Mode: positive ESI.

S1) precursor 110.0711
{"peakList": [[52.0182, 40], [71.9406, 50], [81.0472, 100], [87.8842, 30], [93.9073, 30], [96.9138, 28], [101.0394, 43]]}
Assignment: Ion C5H8N3+, likely [M+H]+ of C5H7N3; structure open. Much of the strong signal is not assigned to this ion. RT = 0.2 min

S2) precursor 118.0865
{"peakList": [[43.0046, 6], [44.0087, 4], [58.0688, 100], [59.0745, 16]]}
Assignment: Ion formula C5H12NO2+; adduct and structure open. Much of the strong signal is not assigned to this ion. RT = 0.2 min

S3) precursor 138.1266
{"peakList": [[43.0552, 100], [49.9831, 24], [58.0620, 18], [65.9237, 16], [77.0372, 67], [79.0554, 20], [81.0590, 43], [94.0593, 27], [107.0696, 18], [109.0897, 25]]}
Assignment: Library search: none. No confident formula. Small ions: 43.0552 C3H7+. RT = 0.1 min

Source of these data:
Organism: Arabidopsis thaliana
Genotype: transgenic line 111 (introduced gene)
Method: Q-TOF positive MS/MS
Title: Metabolomics Workbench ST000320 - GNPS - Single treatment gene impact on Arabidopsis metabolites
Repository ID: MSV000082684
